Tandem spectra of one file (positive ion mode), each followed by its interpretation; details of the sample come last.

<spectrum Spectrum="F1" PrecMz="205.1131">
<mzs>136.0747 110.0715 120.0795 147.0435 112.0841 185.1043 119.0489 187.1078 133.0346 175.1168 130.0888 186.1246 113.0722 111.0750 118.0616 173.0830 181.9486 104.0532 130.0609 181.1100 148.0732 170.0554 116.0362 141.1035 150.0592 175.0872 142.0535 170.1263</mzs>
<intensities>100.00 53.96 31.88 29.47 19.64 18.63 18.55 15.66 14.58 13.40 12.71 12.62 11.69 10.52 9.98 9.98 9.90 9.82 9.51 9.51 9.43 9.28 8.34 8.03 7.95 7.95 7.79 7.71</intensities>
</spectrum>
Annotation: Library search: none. No confident formula. Elutes at 94 s.

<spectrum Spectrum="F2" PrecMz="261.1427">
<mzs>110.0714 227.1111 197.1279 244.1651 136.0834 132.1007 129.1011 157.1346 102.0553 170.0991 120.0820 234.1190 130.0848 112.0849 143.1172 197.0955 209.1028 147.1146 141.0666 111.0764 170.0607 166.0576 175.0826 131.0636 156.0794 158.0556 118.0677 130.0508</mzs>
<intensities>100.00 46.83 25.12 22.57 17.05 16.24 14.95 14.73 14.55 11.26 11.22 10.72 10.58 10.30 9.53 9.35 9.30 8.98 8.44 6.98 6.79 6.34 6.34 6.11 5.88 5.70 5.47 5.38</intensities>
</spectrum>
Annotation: Ion C11H21N2O5+, likely [M+H]+ of C11H20N2O5; structure open. Elutes at 167 s.
Peaks: 197.1279 C10H17N2O2+ (loss of CH2O2 + H2O); 143.1172 C7H15N2O+ (loss of C4H6O4); 132.1007 C6H14NO2+ (loss of C5H7NO3); 130.0848 C6H12NO2+ (loss of C5H9NO3); 129.1011 C6H13N2O+ (loss of C5H8O4); 102.0553 C4H8NO2+ (loss of C7H13NO3)

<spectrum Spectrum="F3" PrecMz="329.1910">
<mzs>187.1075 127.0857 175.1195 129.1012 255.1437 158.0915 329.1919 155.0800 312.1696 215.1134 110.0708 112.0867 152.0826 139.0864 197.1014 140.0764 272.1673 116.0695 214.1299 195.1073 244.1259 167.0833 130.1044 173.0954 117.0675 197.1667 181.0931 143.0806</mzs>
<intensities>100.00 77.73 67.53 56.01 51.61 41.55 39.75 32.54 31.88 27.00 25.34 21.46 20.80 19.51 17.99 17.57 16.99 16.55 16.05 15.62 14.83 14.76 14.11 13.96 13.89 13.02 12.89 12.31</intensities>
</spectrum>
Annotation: Ion formula probably C13H25N6O4+. Elutes at 73 s.
Candidates for C13H24N6O4 [M+H]+, with the chance of each: H-Gly-Pro-Arg-OH, NCC(=O)N1CCCC1C(=O)NC(CCCN=C(N)N)C(=O)O (0.31); prolylglycylarginine, NC(N)=NCCCC(NC(=O)CNC(=O)C1CCCN1)C(=O)O (0.30); not listed (0.39)
Peaks: 329.1919 C13H25N6O4+ (precursor); 255.1437 C11H19N4O3+ (loss of C2H6N2O); 244.1259 C8H16N6O3+•; 215.1134 C8H15N4O3+ (loss of C5H10N2O); 214.1299 C8H16N5O2+ (loss of C5H9NO2); 197.1014 C8H13N4O2+ (loss of C5H12N2O2); 195.1073 C5H15N4O4+ (loss of C8H10N2); 187.1075 C8H15N2O3+ (loss of C5H10N4O); 181.0931 C4H13N4O4+ (loss of C9H12N2); 158.0915 C6H12N3O2+ (loss of C7H13N3O2); 152.0826 C9H12O2+•; 143.0806 C6H11N2O2+ (loss of C7H14N4O2); 139.0864 C7H11N2O+ (loss of C6H14N4O3); 129.1012 C6H13N2O+; 127.0857 C6H11N2O+; 116.0695 C5H10NO2+; 112.0867 C5H10N3+; 110.0708 C5H8N3+

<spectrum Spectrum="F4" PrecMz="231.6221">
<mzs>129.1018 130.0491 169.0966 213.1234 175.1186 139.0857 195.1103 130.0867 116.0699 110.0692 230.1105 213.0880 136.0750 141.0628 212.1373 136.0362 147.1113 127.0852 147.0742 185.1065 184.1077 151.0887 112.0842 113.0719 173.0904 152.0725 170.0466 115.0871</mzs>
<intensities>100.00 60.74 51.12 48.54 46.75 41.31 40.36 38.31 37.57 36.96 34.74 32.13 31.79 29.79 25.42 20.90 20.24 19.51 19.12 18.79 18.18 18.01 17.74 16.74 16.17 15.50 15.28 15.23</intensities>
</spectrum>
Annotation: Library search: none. No confident formula. Elutes at 59 s.

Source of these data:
Instrument: maXis
Study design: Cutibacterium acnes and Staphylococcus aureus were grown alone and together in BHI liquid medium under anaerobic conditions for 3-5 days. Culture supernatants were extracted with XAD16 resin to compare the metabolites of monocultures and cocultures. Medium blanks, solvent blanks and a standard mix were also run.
Run type: medium control
Medium: BHI liquid medium
Method: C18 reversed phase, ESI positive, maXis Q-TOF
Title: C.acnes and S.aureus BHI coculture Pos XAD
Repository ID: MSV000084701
